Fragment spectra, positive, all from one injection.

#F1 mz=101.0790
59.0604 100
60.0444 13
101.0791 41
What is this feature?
Ion formula C5H10NO+; adduct and structure open. What was isolated is the M+1 isotope of that ion. The spectrum may be mixed. Observed at 333 s. Energy setting: 30.

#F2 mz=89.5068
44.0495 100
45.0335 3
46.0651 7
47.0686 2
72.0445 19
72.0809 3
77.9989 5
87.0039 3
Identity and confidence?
No confident formula. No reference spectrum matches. The spectrum may be mixed. Observed at 332 s. Energy setting: 30.

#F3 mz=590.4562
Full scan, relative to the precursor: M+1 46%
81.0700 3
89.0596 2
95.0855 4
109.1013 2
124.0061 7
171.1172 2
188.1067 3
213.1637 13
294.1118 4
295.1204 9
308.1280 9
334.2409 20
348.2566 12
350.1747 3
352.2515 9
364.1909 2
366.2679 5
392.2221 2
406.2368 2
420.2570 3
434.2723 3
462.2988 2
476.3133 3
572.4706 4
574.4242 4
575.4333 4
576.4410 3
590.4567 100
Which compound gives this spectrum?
Fragments with one fitting formula: 171.1172 C13H15+, 109.1013 C8H13+, 95.0855 C7H11+, 89.0596 C4H9O2+, 81.0700 C6H9+. No confident formula. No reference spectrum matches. Observed at 334 s. Energy setting: 30.

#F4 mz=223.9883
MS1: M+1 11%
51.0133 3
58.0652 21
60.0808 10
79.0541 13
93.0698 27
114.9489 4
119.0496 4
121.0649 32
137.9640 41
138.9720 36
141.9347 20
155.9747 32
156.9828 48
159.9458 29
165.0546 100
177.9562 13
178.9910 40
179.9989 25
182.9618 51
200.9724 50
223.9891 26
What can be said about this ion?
Probably not a sample metabolite as such: iron adduct ion, FeC7H8N2O3+. Observed at 334 s. Energy setting: 30.

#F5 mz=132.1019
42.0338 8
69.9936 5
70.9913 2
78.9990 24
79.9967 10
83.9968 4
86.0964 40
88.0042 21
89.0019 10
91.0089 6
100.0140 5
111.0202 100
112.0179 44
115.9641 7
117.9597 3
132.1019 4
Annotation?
Ion formula C6H14NO2+; adduct and structure open. Some main peaks are unassigned, so the spectrum may be mixed. The spectrum may be mixed. Observed at 332 s. Energy setting: 30.

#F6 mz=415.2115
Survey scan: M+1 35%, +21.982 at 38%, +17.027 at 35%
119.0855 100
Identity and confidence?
Best ion formula, uncertain: C24H31O6+. Observed at 334 s. Energy setting: 30.
Ranked candidates for C24H32O7 [M+H-H2O]+: 0.22 Schizandrin, COc1cc2c(c(OC)c1OC)-c1c(cc(OC)c(OC)c1OC)CC(C)(O)C(C)C2; 0.78 none of these
Annotated peaks: 119.0855 = C9H11+

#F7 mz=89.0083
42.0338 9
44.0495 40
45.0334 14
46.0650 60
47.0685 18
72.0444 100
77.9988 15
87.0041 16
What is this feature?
No confident formula. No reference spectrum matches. The spectrum may be mixed. Observed at 333 s. Energy setting: 30.

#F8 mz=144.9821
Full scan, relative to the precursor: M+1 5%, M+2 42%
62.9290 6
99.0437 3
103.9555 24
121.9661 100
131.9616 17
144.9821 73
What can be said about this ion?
Reads as inorganic or metal-containing ion. Observed at 335 s. Energy setting: 30.

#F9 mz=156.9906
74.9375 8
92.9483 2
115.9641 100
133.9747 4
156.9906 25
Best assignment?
Probably not a sample metabolite as such: nickel adduct ion, NiC4H7N2O+. Observed at 332 s. Energy setting: 30.

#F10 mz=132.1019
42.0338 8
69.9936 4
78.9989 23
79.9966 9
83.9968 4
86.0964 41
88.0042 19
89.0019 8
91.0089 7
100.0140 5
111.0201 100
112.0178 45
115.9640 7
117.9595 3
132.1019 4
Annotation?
Ion formula C6H14NO2+; adduct and structure open. Some main peaks are unassigned, so the spectrum may be mixed. The spectrum may be mixed. Observed at 336 s. Energy setting: 30.

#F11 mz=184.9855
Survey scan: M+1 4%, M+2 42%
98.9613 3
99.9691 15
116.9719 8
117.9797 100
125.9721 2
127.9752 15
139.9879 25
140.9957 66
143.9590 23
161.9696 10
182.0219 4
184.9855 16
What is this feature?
Reads as inorganic or metal-containing ion. Observed at 335 s. Energy setting: 30.

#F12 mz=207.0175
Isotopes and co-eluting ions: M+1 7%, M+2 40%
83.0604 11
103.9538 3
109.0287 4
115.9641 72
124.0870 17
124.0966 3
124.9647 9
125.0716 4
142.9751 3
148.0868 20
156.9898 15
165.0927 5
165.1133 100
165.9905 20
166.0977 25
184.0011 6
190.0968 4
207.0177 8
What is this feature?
Fragments with one fitting formula: 83.0604 C4H7N2+. No confident formula. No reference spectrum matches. Observed at 336 s. Energy setting: 30.

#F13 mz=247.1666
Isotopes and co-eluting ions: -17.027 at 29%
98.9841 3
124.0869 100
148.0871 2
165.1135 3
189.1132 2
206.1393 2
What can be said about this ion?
Best ion formula, uncertain: C12H19N6+. Observed at 331 s. Energy setting: 30.
Annotated peaks: 124.0869 = C6H10N3+

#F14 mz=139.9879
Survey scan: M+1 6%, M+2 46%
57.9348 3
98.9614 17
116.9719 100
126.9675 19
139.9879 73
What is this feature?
Reads as inorganic or metal-containing ion. Observed at 334 s. Energy setting: 30.

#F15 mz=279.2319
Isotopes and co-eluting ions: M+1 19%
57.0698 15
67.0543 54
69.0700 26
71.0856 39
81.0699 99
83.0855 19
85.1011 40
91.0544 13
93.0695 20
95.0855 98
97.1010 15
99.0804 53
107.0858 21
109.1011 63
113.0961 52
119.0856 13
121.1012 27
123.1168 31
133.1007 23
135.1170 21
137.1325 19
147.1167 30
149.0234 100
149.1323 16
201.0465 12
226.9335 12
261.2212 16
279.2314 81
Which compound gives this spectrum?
Ion formula C18H31O2+; adduct and structure open. Likely class: Fatty Acyls. Observed at 334 s. Energy setting: 30.
Annotated peaks: 57.0698 = C4H9+; 67.0543 = C5H7+; 69.0700 = C5H9+; 71.0856 = C5H11+; 81.0699 = C6H9+; 83.0855 = C6H11+; 85.1011 = C6H13+; 91.0544 = C7H7+; 93.0695 = C7H9+; 95.0855 = C7H11+; 97.1010 = C7H13+; 99.0804 = C6H11O+; 107.0858 = C8H11+; 109.1011 = C8H13+; 113.0961 = C7H13O+; 119.0856 = C9H11+; 121.1012 = C9H13+; 123.1168 = C9H15+; 133.1007 = C10H13+; 135.1170 = C10H15+; 137.1325 = C10H17+; 147.1167 = C11H15+; 149.1323 = C11H17+; 261.2212 = C18H29O+; 279.2314 = C18H31O2+ precursor

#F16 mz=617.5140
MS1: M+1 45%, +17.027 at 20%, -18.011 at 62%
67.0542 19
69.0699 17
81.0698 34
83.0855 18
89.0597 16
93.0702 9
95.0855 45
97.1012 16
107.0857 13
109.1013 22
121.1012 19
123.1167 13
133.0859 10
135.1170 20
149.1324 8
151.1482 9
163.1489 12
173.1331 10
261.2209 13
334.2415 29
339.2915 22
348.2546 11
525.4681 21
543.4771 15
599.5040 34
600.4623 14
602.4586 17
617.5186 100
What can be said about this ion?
Precursor loses H2O to 599.5040. Fragments with one fitting formula: 151.1482 C11H19+, 149.1324 C11H17+, 135.1170 C10H15+, 133.0859 C6H13O3+, 123.1167 C9H15+, 121.1012 C9H13+, 109.1013 C8H13+, 107.0857 C8H11+, 97.1012 C7H13+, 95.0855 C7H11+, 93.0702 C7H9+, 89.0597 C4H9O2+, 83.0855 C6H11+, 81.0698 C6H9+, 69.0699 C5H9+, 67.0542 C5H7+. No confident formula. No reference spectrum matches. Observed at 332 s. Energy setting: 30.

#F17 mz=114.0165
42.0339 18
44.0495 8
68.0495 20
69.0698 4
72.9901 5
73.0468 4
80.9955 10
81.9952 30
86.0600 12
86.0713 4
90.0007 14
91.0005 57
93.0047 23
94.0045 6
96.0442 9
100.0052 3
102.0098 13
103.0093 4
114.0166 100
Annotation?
Fragments with one fitting formula: 42.0339 C2H4N+. No confident formula. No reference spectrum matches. Observed at 332 s. Energy setting: 30.

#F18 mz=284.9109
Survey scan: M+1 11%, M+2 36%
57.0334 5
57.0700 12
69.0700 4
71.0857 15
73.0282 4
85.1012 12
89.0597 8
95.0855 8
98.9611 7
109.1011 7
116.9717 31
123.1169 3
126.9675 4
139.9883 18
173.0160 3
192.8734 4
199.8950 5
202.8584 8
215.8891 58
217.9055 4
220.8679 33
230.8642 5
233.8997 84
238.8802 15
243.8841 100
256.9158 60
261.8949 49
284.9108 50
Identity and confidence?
Reads as inorganic or metal-containing ion. Observed at 334 s. Energy setting: 30.

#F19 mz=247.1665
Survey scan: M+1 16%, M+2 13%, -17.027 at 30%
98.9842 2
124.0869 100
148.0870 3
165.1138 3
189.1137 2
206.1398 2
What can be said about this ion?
Best ion formula, uncertain: C12H19N6+. Observed at 336 s. Energy setting: 30.
Annotated peaks: 124.0869 = C6H10N3+

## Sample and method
Organism: Lacticaseibacillus casei
Mass spectrometer: Thermo Orbitrap Exploris 120
Method: positive ion mode, reversed phase
Material: bacterial cells
Dose: 1.5 mM
Medium: MRS
Time: 2 hours
Genotype: wild type
Treatment: hydrogen peroxide oxidative stress
Title: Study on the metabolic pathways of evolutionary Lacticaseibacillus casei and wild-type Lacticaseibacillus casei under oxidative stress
